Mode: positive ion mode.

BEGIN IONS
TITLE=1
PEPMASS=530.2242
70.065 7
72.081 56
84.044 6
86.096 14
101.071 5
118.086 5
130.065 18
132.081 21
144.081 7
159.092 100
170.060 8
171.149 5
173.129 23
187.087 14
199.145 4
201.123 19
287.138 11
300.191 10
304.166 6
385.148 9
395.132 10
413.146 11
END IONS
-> C25H32N5O8+; most likely C25H31N5O8 as [M+H]+. No structure assigned. It comes off at 262 s.
Chance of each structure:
- 0.12 CC(C)C(NC(=O)C(Cc1c[nH]c2ccccc12)NC(=O)C(CC(=O)O)NC(=O)C1CCC(=O)N1)C(=O)O as [M+H]+ (in silico)
- 0.04 CC(C)C(NC(=O)C(Cc1c[nH]c2ccccc12)NC(=O)C(CC(=O)O)NC(=O)C(N)CCC(=O)O)C(=O)O as [M+H-H2O]+ (in silico)
- 0.84 something else
Peak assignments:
- m/z 413.146 C20H21N4O6+
- m/z 304.166 C16H22N3O3+
- m/z 300.191 C14H26N3O4+
- m/z 287.138 C14H17N5O2+•
- m/z 201.123 C9H17N2O3+
- m/z 199.145 C10H19N2O2+
- m/z 187.087 C11H11N2O+
- m/z 173.129 C8H17N2O2+
- m/z 171.149 C9H19N2O+
- m/z 170.060 C11H8NO+
- m/z 159.092 C10H11N2+
- m/z 144.081 C10H10N+
- m/z 132.081 C9H10N+
- m/z 130.065 C9H8N+
- m/z 118.086 C5H12NO2+
- m/z 101.071 C4H9N2O+
- m/z 86.096 C5H12N+
- m/z 84.044 C4H6NO+
- m/z 72.081 C4H10N+
- m/z 70.065 C4H8N+

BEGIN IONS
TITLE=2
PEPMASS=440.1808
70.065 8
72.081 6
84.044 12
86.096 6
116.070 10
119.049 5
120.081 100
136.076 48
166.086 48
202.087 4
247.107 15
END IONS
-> Small ions: 136.076 C8H10NO+, 120.081 C8H10N+, 116.070 C5H10NO2+, 86.096 C5H12N+, 84.044 C4H6NO+, 72.081 C4H10N+, 70.065 C4H8N+. It comes off at 263 s.

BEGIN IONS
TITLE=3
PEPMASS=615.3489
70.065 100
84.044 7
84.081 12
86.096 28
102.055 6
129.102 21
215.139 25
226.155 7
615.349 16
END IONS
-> Best ion formula, uncertain: C31H47N6O7+. It comes off at 268 s.
Peak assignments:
- m/z 615.349 C31H47N6O7+ precursor
- m/z 226.155 C11H20N3O2+
- m/z 215.139 C10H19N2O3+
- m/z 129.102 C6H13N2O+
- m/z 102.055 C4H8NO2+
- m/z 86.096 C5H12N+
- m/z 84.081 C5H10N+
- m/z 84.044 C4H6NO+
- m/z 70.065 C4H8N+

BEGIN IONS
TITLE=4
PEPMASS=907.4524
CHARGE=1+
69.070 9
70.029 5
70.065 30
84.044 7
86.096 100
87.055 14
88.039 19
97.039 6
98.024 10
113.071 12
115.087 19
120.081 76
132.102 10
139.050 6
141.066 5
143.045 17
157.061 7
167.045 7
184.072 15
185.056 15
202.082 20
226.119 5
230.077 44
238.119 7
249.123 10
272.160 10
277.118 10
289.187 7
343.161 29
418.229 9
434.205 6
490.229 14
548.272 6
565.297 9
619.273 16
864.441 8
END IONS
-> C40H63N10O14+; most likely C40H62N10O14 as [M+H]+. No structure assigned. Class: Carboxylic acids and derivatives. It comes off at 268 s.
Peak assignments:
- m/z 434.205 C21H24N9O2+
- m/z 289.187 C12H25N4O4+
- m/z 277.118 C14H17N2O4+
- m/z 272.160 C12H22N3O4+
- m/z 249.123 C13H17N2O3+
- m/z 238.119 C11H16N3O3+
- m/z 230.077 C8H12N3O5+
- m/z 226.119 C10H16N3O3+
- m/z 202.082 C7H12N3O4+
- m/z 184.072 C7H10N3O3+
- m/z 167.045 C7H7N2O3+
- m/z 157.061 C6H9N2O3+
- m/z 143.045 C5H7N2O3+
- m/z 141.066 C6H9N2O2+
- m/z 139.050 C6H7N2O2+
- m/z 132.102 C6H14NO2+
- m/z 120.081 C8H10N+
- m/z 115.087 C5H11N2O+
- m/z 113.071 C5H9N2O+
- m/z 98.024 C4H4NO2+
- m/z 97.039 C4H5N2O+
- m/z 88.039 C3H6NO2+
- m/z 87.055 C3H7N2O+
- m/z 86.096 C5H12N+
- m/z 84.044 C4H6NO+
- m/z 70.065 C4H8N+
- m/z 70.029 C3H4NO+
- m/z 69.070 C5H9+

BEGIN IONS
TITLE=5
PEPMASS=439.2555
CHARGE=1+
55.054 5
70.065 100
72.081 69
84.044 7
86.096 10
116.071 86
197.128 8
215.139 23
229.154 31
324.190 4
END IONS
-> C21H35N4O6+; most likely C21H34N4O6 as [M+H]+. No structure assigned. It comes off at 269 s.
Chance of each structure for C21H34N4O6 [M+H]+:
- 0.06 CC(C)CC(NC(=O)C(NC(=O)C1CCC(=O)N1)C(C)C)C(=O)N1CCCC1C(=O)O (in silico)
- 0.05 CCC(C)C(NC(=O)C(NC(=O)C1CCC(=O)N1)C(C)C)C(=O)N1CCCC1C(=O)O (in silico)
- 0.89 something else
Peak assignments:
- m/z 229.154 C11H21N2O3+
- m/z 215.139 C10H19N2O3+
- m/z 197.128 C10H17N2O2+
- m/z 116.071 C5H10NO2+
- m/z 86.096 C5H12N+
- m/z 84.044 C4H6NO+
- m/z 72.081 C4H10N+
- m/z 70.065 C4H8N+
- m/z 55.054 C4H7+

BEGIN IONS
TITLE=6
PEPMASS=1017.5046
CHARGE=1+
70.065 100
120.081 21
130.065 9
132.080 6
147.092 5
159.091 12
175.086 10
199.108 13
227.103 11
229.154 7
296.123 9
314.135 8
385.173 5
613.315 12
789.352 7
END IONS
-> Small ions: 159.091 C10H11N2+, 132.080 C9H10N+, 130.065 C9H8N+, 120.081 C8H10N+, 70.065 C4H8N+. It comes off at 274 s.

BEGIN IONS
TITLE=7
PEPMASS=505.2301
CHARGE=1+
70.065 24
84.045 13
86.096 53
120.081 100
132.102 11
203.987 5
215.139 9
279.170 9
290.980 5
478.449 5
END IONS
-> Best ion formula, uncertain: C24H33N4O8+. It comes off at 279 s.
Peak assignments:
- m/z 279.170 C15H23N2O3+
- m/z 215.139 C10H19N2O3+
- m/z 132.102 C6H14NO2+
- m/z 120.081 C8H10N+
- m/z 86.096 C5H12N+
- m/z 84.045 C4H6NO+
- m/z 70.065 C4H8N+

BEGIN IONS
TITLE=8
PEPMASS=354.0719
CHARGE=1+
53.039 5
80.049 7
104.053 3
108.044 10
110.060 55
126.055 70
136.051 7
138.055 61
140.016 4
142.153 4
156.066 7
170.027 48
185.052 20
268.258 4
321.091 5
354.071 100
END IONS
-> Likely 4'-O-Demethyl pantoprazole sulfide, COc1c(CSc2nc3ccc(OC(F)F)cc3[nH]2)[nH]ccc1=O (C15H13F2N3O3S, [M+H]+). Class: Benzimidazoles. It comes off at 283 s.
Chance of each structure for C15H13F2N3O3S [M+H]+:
- 0.70 4'-O-Demethyl pantoprazole sulfide, COc1c(CSc2nc3ccc(OC(F)F)cc3[nH]2)[nH]ccc1=O
- 0.30 something else
Peak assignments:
- m/z 354.071 C15H14F2N3O3S+ precursor
- m/z 185.052 C8H7F2N2O+
- m/z 170.027 C7H8NO2S+
- m/z 138.055 C7H8NO2+
- m/z 136.051 C6H6N3O+
- m/z 126.055 C6H8NO2+
- m/z 110.060 C6H8NO+
- m/z 108.044 C6H6NO+
- m/z 104.053 C4H10NS+
- m/z 80.049 C5H6N+
- m/z 53.039 C4H5+

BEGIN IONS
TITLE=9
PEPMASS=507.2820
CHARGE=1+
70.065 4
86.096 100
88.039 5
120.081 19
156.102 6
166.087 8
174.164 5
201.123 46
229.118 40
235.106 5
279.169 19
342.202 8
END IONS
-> Tentatively CC(C)CC(NC(=O)C(NC(=O)C(N)CCC(=O)O)C(C)C)C(=O)NC(Cc1ccccc1)C(=O)O or a related isomer (C25H38N4O7, [M+H]+). Class: Polypeptides. It comes off at 285 s.
Peak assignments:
- m/z 342.202 C16H28N3O5+
- m/z 229.118 C10H17N2O4+
- m/z 201.123 C9H17N2O3+
- m/z 166.087 C9H12NO2+
- m/z 156.102 C8H14NO2+
- m/z 120.081 C8H10N+
- m/z 88.039 C3H6NO2+
- m/z 86.096 C5H12N+
- m/z 70.065 C4H8N+

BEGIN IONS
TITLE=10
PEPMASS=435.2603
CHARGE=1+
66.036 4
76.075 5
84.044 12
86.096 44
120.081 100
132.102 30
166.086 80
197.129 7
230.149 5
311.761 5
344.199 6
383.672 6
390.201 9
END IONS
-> C22H35N4O5+; most likely C22H34N4O5 as [M+H]+. No structure assigned. Class: Polypeptides. It comes off at 287 s.
Peak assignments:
- m/z 390.201 C20H28N3O5+ loss of C2H7N
- m/z 197.129 C10H17N2O2+
- m/z 166.086 C9H12NO2+
- m/z 132.102 C6H14NO2+
- m/z 120.081 C8H10N+
- m/z 86.096 C5H12N+
- m/z 84.044 C4H6NO+

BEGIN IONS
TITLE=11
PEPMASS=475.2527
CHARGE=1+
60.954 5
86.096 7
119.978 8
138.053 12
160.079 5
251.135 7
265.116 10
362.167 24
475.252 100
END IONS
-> C22H36N4NaO6+; most likely C22H36N4O6 as [M+Na]+. No structure assigned. It comes off at 291 s.

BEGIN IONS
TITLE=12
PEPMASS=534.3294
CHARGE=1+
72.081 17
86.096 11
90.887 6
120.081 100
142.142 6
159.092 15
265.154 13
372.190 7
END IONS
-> C27H44N5O6+; most likely C27H43N5O6 as [M+H]+. No structure assigned. It comes off at 297 s.
Peak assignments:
- m/z 265.154 C14H21N2O3+
- m/z 159.092 C10H11N2+
- m/z 120.081 C8H10N+
- m/z 86.096 C5H12N+
- m/z 72.081 C4H10N+

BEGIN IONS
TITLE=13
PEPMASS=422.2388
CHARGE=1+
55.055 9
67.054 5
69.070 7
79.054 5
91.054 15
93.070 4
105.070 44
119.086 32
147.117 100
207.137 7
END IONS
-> C19H36NO9+; most likely C19H32O9 as [M+NH4]+. No structure assigned. It comes off at 327 s.
Peak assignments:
- m/z 207.137 C13H19O2+
- m/z 147.117 C11H15+
- m/z 119.086 C9H11+
- m/z 105.070 C8H9+
- m/z 93.070 C7H9+
- m/z 91.054 C7H7+
- m/z 79.054 C6H7+
- m/z 69.070 C5H9+
- m/z 67.054 C5H7+
- m/z 55.055 C4H7+

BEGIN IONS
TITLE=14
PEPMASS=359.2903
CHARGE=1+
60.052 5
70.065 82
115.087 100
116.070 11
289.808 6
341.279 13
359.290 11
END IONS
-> [M+H]+ of C19H38N2O4; probably 3-hydroxytetradecanoyl ornithine, CCCCCCCCCCCC(O)CC(=O)NC(CCCN)C(=O)O or a near isomer. Class: Carboxylic acids and derivatives. It comes off at 353 s.
Chance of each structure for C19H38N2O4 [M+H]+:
- 0.83 3-hydroxytetradecanoyl ornithine, CCCCCCCCCCCC(O)CC(=O)NC(CCCN)C(=O)O
- 0.17 something else
Peak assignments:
- m/z 359.290 C19H39N2O4+ precursor
- m/z 341.279 C19H37N2O3+ loss of H2O
- m/z 116.070 C5H10NO2+
- m/z 115.087 C5H11N2O+
- m/z 70.065 C4H8N+

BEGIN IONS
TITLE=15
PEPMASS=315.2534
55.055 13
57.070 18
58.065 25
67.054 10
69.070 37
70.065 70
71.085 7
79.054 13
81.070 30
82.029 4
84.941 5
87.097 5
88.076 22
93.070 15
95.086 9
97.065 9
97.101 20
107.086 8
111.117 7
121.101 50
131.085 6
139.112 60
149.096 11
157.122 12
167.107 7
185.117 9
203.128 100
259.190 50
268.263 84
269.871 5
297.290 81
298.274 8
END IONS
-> Losses from the precursor: C4H8 to 259.190. Small ions: 139.112 C9H15O+, 111.117 C8H15+, 107.086 C8H11+, 97.101 C7H13+, 97.065 C6H9O+, 95.086 C7H11+, 93.070 C7H9+, 88.076 C4H10NO+, 81.070 C6H9+, 79.054 C6H7+, 71.085 C5H11+, 70.065 C4H8N+, 69.070 C5H9+, 67.054 C5H7+, 58.065 C3H8N+, 57.070 C4H9+, 55.055 C4H7+. It comes off at 378 s.

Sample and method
Organism: Homo sapiens
MS platform: Q Exactive
Treatment: before Trikafta
Clinical group: cystic fibrosis
Data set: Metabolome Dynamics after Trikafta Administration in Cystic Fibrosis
